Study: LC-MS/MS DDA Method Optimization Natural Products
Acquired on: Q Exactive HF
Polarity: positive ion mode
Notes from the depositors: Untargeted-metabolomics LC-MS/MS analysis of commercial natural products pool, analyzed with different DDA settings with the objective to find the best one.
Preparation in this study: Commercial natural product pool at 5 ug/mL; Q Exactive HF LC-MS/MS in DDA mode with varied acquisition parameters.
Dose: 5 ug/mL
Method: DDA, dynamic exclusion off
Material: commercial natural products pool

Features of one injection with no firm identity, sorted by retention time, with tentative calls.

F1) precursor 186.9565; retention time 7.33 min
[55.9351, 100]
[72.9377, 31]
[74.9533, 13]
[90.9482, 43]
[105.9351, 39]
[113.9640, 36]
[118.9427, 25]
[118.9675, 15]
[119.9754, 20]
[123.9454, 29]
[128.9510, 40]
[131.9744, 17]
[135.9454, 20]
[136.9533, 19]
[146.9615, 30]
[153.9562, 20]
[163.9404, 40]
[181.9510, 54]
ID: Likely inorganic or metal-containing ion. Confidence 0.80.

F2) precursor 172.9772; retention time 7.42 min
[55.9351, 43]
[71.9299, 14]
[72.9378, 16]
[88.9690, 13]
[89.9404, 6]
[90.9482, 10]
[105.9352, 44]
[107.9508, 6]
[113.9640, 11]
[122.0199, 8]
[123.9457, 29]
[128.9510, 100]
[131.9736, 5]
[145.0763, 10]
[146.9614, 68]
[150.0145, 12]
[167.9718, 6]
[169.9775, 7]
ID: Likely inorganic or metal-containing ion. Confidence 0.80.

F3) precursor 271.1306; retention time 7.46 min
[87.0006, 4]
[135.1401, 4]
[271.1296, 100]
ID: Ion formula C15H20NaO3+; adduct and structure open. This ion alone may not settle the call.

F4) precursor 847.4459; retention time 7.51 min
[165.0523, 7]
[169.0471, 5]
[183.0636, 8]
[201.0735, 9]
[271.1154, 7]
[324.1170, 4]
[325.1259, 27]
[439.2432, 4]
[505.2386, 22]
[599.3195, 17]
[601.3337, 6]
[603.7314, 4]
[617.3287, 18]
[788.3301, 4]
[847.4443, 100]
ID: [M+Na]+ of C43H68O15; a weak lead is CCC1C=C(C)C(O)CC=CC=C(COC2OC(C)C(O)C(O)C2OC)C(=O)OC(C(C)O)CC=C(C)C=C(C)C1OC1OC(C)(C)C(OC(=O)C(C)C)C(O)C1O or something close to it. Likely class: Organooxygen compounds. Confidence 0.54.
Ranked candidates for C43H68O15 [M+Na]+: CCC1C=C(C)C(O)CC=CC=C(COC2OC(C)C(O)C(O)C2OC)C(=O)OC(C(C)O)CC=C(C)C=C(C)C1OC1OC(C)(C)C(OC(=O)C(C)C)C(O)C1O: 0.54; something else: 0.46

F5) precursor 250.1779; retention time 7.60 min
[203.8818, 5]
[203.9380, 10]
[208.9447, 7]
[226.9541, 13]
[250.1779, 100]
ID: Ion formula C13H25NNaO2+; adduct and structure open. This ion alone may not settle the call.

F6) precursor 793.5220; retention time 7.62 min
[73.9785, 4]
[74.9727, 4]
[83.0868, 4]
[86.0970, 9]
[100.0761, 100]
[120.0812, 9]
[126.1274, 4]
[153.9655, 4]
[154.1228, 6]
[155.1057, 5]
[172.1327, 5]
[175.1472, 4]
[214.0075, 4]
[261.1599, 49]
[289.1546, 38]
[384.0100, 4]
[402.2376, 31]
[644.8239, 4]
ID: Fragment formulas: 289.1546 C16H21N2O3+, 261.1599 C15H21N2O2+, 154.1228 C9H16NO+, 120.0812 C8H10N+, 100.0761 C5H10NO+, 86.0970 C5H12N+. Best ion formula, uncertain: C44H69N6O7+. Likely class: Carboxylic acids and derivatives. Confidence 0.88.

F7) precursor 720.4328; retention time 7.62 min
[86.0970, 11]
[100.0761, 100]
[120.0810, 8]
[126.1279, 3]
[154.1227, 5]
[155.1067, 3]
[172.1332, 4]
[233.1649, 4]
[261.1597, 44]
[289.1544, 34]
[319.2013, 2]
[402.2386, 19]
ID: Fragment formulas: 402.2386 C22H32N3O4+, 289.1544 C16H21N2O3+, 261.1597 C15H21N2O2+, 100.0761 C5H10NO+. Likely Carfilzomib, CC(C)CC(NC(=O)C(CCc1ccccc1)NC(=O)CN1CCOCC1)C(=O)NC(Cc1ccccc1)C(=O)NC(CC(C)C)C(=O)C1(C)CO1 or a close isomer (C40H57N5O7, [M+H]+). Likely class: Polypeptides. Confidence 0.80.
Ranked candidates for C40H57N5O7 [M+H]+: Carfilzomib, CC(C)CC(NC(=O)C(CCc1ccccc1)NC(=O)CN1CCOCC1)C(=O)NC(Cc1ccccc1)C(=O)NC(CC(C)C)C(=O)C1(C)CO1: 0.80; something else: 0.20

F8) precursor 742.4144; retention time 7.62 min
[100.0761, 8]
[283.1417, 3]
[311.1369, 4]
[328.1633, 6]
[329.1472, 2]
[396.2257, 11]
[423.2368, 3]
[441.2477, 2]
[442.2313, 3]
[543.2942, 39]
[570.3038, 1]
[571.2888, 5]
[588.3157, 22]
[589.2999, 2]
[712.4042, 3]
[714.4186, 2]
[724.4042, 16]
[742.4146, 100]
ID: Likely Carfilzomib, CC(C)CC(NC(=O)C(CCc1ccccc1)NC(=O)CN1CCOCC1)C(=O)NC(Cc1ccccc1)C(=O)NC(CC(C)C)C(=O)C1(C)CO1 or a close isomer (C40H57N5O7, [M+Na]+). Likely class: Polypeptides. Confidence 0.75.
Ranked candidates for C40H57N5O7 [M+Na]+: Carfilzomib, CC(C)CC(NC(=O)C(CCc1ccccc1)NC(=O)CN1CCOCC1)C(=O)NC(Cc1ccccc1)C(=O)NC(CC(C)C)C(=O)C1(C)CO1: 0.75; something else: 0.25

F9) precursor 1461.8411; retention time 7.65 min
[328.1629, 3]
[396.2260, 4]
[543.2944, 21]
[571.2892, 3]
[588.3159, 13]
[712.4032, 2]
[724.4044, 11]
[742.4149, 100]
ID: Best ion formula, uncertain: C80H114N10NaO14+. Much of the strong signal is not assigned to this ion.

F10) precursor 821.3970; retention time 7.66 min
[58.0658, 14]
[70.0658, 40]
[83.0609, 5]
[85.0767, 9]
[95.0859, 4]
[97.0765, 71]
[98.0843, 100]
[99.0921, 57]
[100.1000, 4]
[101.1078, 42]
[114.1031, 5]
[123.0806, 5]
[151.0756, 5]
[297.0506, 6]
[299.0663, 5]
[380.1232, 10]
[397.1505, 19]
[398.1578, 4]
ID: Fragments: 101.1078 C5H13N2+, 99.0921 C5H11N2+, 97.0765 C5H9N2+. Tentatively COC1C=COC2(C)Oc3c(C)c(O)c4c(c3C2=O)C(=O)C(C=NN2CCN(C)CC2)=C(NC(=O)C(C)=CC=CC(C)C(O)C(C)C(O)C(C)C(OC(C)=O)C1C)C4=O (C43H56N4O12, [M+H]+). Likely class: Naphthofurans. Confidence 0.65.
Ranked candidates for C43H56N4O12 [M+H]+: COC1C=COC2(C)Oc3c(C)c(O)c4c(c3C2=O)C(=O)C(C=NN2CCN(C)CC2)=C(NC(=O)C(C)=CC=CC(C)C(O)C(C)C(O)C(C)C(OC(C)=O)C1C)C4=O: 0.65; something else: 0.35

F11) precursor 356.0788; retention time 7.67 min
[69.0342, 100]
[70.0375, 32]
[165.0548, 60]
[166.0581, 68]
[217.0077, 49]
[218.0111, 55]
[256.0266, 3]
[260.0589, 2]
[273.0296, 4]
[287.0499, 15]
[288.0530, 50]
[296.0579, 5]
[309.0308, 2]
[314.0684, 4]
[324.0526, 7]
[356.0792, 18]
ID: Likely metal adduct ion. Confidence 0.51.

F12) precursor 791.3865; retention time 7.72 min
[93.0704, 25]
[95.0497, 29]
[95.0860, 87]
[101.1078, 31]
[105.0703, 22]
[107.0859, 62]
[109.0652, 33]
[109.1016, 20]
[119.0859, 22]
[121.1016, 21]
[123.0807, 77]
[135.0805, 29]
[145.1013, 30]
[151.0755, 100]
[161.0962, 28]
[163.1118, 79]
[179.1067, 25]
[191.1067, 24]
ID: [M+H]+ of C42H54N4O11; a weak lead is COC1C=COC2(C)Oc3c(C)c(O)c4c(O)c(c5c(c4c3C2=O)=NC2(CCNCC2)N=5)NC(=O)C(C)=CC=CC(C)C(O)C(C)C(O)C(C)C(OC(C)=O)C1C or something close to it. Confidence 0.52.

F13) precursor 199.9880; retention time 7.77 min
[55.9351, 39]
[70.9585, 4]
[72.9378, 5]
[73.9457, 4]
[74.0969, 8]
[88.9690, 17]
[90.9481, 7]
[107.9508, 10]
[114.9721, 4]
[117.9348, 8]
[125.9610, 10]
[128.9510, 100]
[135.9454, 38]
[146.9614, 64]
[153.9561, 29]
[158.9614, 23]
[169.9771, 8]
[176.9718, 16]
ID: Likely inorganic or metal-containing ion. Confidence 0.80.

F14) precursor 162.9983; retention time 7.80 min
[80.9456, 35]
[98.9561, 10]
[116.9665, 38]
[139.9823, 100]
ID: Likely inorganic or metal-containing ion. Confidence 0.80.

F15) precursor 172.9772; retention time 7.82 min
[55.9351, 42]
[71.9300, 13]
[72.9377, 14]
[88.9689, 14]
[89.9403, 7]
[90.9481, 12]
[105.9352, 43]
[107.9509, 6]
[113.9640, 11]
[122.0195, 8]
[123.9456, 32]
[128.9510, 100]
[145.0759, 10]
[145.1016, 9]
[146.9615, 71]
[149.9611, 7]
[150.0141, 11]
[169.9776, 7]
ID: Likely inorganic or metal-containing ion. Confidence 0.80.

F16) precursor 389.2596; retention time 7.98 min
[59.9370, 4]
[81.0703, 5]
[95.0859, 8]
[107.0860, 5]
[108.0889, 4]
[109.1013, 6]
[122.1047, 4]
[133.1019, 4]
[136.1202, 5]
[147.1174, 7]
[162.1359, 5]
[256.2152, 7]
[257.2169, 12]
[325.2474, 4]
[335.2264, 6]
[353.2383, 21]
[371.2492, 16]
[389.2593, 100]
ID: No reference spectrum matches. No confident formula. Losses from the precursor: H2O to 371.2492, 2 H2O to 353.2383, C5H8O4 to 257.2169. Low-mass fragments fit 147.1174 C11H15+, 109.1013 C8H13+, 95.0859 C7H11+.

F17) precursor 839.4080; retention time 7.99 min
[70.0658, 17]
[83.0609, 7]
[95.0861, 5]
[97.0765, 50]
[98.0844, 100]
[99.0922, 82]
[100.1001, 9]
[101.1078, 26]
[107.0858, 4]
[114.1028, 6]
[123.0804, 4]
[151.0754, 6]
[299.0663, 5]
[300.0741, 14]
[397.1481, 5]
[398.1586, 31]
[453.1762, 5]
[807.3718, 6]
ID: Fragments: 101.1078 C5H13N2+, 99.0922 C5H11N2+, 97.0765 C5H9N2+. [M+H]+ of C43H58N4O13; a weak lead is COC1C=COC2(C)Oc3c(C)c(O)c4c(O)c(c(C=NN5CCN(C)CC5)c(O)c4c3C2=O)NC(=O)C(CO)=CC=CC(C)C(O)C(C)C(O)C(C)C(OC(C)=O)C1C or something close to it. Likely class: Naphthofurans. Confidence 0.52.

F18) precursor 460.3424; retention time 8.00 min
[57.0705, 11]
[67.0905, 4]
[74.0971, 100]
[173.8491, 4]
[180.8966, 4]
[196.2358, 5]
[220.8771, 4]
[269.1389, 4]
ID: Fragment formulas: 74.0971 C4H12N+, 57.0705 C4H9+. Best ion formula, uncertain: C28H46NO4+. Confidence 0.84.

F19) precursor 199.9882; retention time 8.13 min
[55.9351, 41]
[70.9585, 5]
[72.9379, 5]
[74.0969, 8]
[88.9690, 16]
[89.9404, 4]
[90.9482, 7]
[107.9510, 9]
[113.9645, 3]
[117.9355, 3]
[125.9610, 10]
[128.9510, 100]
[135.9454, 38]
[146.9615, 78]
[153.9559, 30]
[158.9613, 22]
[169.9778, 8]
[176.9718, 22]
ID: Likely inorganic or metal-containing ion. Confidence 0.80.

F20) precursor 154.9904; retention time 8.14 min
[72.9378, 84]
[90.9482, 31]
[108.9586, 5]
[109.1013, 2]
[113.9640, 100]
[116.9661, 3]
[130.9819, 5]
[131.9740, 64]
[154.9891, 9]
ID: Likely inorganic or metal-containing ion. Confidence 0.80.

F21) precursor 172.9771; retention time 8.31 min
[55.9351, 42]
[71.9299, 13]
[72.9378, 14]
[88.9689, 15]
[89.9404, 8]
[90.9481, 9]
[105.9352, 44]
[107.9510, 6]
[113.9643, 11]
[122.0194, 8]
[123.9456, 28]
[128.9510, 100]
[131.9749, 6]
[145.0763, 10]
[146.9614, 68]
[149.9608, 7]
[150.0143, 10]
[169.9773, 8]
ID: Likely inorganic or metal-containing ion. Confidence 0.80.

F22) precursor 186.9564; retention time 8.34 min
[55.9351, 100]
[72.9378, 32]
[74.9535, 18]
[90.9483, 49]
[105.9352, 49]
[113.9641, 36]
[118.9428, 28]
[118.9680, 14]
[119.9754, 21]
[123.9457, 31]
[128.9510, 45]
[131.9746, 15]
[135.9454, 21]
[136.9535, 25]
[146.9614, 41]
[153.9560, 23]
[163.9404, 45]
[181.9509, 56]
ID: Likely inorganic or metal-containing ion. Confidence 0.80.

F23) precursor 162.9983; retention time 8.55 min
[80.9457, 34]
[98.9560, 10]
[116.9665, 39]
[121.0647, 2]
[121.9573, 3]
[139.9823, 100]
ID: Likely inorganic or metal-containing ion. Confidence 0.80.

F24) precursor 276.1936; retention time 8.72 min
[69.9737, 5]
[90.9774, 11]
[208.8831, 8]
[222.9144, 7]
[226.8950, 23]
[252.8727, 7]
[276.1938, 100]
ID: Ion formula C15H27NNaO2+; adduct and structure open. This ion alone may not settle the call.

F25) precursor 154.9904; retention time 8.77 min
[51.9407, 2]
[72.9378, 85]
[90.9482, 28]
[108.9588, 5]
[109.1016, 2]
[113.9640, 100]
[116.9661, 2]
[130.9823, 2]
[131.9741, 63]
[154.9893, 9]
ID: Likely inorganic or metal-containing ion. Confidence 0.80.
